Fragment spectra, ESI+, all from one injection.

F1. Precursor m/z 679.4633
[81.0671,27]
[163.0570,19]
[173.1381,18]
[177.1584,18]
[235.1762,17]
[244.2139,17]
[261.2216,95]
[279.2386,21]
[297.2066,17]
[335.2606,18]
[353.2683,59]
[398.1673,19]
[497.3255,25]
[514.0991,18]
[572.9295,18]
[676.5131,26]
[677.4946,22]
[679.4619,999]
Ion formula probably C33H68NaO12+. Another ion of the same compound would help confirm this. RT 6.4 min.

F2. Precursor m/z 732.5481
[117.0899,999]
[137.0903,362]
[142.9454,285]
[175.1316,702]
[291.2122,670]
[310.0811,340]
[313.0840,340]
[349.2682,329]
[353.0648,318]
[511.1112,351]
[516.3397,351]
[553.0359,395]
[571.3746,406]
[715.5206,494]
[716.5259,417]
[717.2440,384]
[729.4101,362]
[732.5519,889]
Ion formula probably C36H78NO13+. Another ion of the same compound would help confirm this. RT 6.8 min.

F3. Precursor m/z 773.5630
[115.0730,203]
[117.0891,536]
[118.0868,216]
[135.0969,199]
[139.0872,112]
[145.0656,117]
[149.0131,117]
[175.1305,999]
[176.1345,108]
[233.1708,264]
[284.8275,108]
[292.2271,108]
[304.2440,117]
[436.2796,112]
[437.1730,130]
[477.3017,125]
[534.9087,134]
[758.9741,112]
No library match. No confident formula. Small ions: 139.0872 C7H11N2O+, 118.0868 C5H12NO2+. RT 7.3 min.

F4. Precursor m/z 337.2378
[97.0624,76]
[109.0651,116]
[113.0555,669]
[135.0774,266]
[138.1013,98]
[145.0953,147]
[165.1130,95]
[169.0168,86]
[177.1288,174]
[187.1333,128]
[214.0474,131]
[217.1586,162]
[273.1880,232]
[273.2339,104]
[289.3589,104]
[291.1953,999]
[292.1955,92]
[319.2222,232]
Ion formula C20H33O4+; adduct and structure open. RT 7.2 min.

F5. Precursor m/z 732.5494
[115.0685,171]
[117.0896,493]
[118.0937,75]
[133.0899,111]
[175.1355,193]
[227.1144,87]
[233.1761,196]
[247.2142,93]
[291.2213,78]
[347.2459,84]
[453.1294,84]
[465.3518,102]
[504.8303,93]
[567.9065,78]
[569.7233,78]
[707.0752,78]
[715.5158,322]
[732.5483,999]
Ion formula probably C36H78NO13+. Another ion of the same compound would help confirm this. RT 6.8 min.

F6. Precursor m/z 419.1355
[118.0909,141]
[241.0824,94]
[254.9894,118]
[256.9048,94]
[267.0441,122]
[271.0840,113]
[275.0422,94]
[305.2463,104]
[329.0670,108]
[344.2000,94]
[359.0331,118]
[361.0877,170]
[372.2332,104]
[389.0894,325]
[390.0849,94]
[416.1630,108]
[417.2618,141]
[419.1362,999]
Ion formula C21H23O9+; adduct and structure open. This scan alone may not settle the call. RT 6.4 min.

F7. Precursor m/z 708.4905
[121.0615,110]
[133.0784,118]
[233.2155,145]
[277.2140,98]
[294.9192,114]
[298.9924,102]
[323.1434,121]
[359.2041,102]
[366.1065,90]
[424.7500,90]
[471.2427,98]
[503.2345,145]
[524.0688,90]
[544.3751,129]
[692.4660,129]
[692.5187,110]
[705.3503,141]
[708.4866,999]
Ion formula C36H70NO12+; adduct and structure open. This scan alone may not settle the call. RT 7.0 min.

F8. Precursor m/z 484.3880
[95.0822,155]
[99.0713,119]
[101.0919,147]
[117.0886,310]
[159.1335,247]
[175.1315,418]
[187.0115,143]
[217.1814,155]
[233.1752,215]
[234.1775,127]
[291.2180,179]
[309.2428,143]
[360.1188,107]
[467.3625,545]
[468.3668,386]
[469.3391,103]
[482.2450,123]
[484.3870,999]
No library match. Tentative formulas, best first: C23H55N3O5P+, score 0.32. Neutral losses: NH3 to 467.3625. RT 6.5 min.

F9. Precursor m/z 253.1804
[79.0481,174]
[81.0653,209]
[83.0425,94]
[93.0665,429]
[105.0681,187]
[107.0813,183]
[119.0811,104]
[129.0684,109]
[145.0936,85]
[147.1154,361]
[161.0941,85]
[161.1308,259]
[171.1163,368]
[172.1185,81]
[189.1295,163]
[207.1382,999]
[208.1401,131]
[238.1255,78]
Ion C15H25O3+, likely [M+H]+ of C15H24O3; structure open. This scan alone may not settle the call. (p = 0.74). RT 7.1 min.
Peak assignments: 207.1382 = C13H19O2+; 171.1163 = C13H15+; 161.1308 = C12H17+; 147.1154 = C11H15+; 129.0684 = C10H9+; 105.0681 = C8H9+

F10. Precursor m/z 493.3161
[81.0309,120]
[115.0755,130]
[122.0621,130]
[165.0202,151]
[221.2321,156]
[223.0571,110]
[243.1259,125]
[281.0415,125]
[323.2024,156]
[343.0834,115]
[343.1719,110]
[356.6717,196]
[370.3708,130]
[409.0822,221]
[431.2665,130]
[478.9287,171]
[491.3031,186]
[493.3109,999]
Ion formula probably C26H46NaO7+. Another ion of the same compound would help confirm this. RT 7.2 min.

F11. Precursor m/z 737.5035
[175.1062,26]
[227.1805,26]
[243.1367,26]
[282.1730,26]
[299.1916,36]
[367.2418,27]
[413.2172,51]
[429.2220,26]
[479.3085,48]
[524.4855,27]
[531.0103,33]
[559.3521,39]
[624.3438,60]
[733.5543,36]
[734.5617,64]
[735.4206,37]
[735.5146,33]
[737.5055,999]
Ion formula probably C36H74NaO13+. Another ion of the same compound would help confirm this. RT 6.8 min.

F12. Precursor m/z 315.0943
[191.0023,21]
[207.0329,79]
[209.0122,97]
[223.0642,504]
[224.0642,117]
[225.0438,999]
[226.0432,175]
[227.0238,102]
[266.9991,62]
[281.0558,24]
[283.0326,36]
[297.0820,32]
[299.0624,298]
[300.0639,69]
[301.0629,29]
Reads as siloxane background ion. (p = 0.95). RT 6.6 min.

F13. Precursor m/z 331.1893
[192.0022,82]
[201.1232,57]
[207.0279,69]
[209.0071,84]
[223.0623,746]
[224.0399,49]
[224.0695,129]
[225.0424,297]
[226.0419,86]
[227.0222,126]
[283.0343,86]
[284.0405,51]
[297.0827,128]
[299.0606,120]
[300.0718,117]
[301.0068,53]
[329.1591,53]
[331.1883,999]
Ion formula C18H28NaO4+; adduct and structure open. Another ion of the same compound would help confirm this. Some main peaks are unassigned, so the spectrum may be mixed. RT 6.6 min.

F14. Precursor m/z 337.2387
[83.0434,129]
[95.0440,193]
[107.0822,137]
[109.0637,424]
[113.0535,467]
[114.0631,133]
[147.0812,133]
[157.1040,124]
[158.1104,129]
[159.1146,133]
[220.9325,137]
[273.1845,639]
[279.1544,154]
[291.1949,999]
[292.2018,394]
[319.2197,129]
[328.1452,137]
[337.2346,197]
Ion formula probably C20H33O4+. RT 7.2 min.

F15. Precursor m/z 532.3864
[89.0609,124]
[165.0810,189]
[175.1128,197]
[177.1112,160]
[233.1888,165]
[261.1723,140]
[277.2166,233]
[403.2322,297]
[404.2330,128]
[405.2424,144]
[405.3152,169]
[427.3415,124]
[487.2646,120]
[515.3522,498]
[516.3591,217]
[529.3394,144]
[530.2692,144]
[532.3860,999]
Ion formula probably C28H54NO8+. This scan alone may not settle the call. RT 7.2 min.

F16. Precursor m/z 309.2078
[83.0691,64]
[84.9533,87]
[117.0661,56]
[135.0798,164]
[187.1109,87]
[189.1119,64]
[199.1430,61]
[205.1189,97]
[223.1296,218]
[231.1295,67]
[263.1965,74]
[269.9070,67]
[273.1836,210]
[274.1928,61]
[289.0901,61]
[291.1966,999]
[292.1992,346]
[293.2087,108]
Ion C18H29O4+, likely [M+H]+ of C18H28O4; structure open. This scan alone may not settle the call. (p = 0.77). RT 6.5 min.
Peak assignments: 291.1966 = C18H27O3+; 273.1836 = C18H25O2+; 189.1119 = C9H17O4+; 135.0798 = C9H11O+

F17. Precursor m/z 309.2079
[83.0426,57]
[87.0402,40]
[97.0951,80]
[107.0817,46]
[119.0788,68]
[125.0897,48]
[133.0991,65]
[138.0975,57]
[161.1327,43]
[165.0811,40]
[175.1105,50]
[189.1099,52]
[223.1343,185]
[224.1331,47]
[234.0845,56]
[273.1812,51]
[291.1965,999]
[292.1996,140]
Ion C18H29O4+, likely [M+H]+ of C18H28O4; structure open. This scan alone may not settle the call. (p = 0.74). RT 6.5 min.
Peak assignments: 291.1965 = C18H27O3+; 273.1812 = C18H25O2+; 189.1099 = C9H17O4+; 175.1105 = C12H15O+; 161.1327 = C12H17+

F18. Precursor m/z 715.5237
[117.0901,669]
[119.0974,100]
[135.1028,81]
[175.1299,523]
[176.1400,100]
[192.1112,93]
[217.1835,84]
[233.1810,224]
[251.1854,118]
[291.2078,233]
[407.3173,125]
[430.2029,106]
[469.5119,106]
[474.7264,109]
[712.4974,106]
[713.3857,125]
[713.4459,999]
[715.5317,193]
Ion formula probably C36H75O13+. This scan alone may not settle the call. Some main peaks are unassigned, so the spectrum may be mixed. RT 6.8 min.

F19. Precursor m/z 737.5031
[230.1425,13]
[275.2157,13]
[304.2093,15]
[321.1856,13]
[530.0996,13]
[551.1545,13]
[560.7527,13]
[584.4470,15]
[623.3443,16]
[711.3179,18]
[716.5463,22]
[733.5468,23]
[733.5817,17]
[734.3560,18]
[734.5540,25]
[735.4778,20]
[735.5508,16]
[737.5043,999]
Ion formula probably C36H74NaO13+. Another ion of the same compound would help confirm this. RT 6.8 min.

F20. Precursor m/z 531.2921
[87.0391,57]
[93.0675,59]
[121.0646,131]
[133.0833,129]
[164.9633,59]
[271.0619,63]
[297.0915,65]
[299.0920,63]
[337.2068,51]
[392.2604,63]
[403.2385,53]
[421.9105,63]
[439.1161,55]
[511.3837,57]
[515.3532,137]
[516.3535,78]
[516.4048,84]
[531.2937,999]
Ion formula probably C30H43O8+. The call may need more than this one scan. RT 6.7 min.

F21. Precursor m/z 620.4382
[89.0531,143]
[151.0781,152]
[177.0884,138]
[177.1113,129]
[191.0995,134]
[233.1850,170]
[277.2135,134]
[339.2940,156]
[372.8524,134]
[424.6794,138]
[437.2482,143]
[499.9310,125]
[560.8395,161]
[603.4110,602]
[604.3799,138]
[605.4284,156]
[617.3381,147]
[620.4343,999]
Ion formula C32H62NO10+; adduct and structure open. This scan alone may not settle the call. RT 7.2 min.

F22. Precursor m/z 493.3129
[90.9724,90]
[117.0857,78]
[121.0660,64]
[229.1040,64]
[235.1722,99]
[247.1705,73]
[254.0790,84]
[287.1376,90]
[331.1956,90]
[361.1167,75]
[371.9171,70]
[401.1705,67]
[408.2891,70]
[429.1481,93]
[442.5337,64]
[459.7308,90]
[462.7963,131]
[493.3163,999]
Ion formula C26H46NaO7+; adduct and structure open. Another ion of the same compound would help confirm this. RT 7.3 min.

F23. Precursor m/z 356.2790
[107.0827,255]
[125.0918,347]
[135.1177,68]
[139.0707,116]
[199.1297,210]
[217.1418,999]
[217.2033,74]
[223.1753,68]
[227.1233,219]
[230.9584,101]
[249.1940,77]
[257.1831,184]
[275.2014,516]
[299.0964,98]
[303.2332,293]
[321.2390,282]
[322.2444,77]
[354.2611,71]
Ion formula probably C20H38NO4+. (p = 0.59). RT 7.2 min.
Peak assignments: 321.2390 = C20H33O3+; 303.2332 = C20H31O2+; 275.2014 = C18H27O2+; 217.1418 = C11H21O4+; 135.1177 = C10H15+

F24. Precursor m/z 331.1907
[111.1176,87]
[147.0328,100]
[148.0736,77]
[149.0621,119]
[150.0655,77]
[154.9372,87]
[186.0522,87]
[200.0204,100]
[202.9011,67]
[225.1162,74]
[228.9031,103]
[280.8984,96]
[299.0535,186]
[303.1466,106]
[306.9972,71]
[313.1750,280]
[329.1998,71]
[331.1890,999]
Ion formula probably C20H27O4+. This scan alone may not settle the call. RT 7.0 min.

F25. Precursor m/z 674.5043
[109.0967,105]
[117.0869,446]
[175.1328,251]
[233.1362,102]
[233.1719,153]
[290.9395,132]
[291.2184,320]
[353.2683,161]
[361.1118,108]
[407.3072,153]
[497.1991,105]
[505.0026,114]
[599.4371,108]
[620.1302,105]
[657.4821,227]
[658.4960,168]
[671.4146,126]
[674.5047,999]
Ion formula probably C33H72NO12+. Another ion of the same compound would help confirm this. RT 6.4 min.

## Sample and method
Sample origin: Citrus sinensis
Acquired on: maXis 4G
Material: leaf
Extract: ethanol (100%)
Project: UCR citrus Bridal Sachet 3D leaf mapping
Keywords: citrus, orange, HLB, greening, leaf
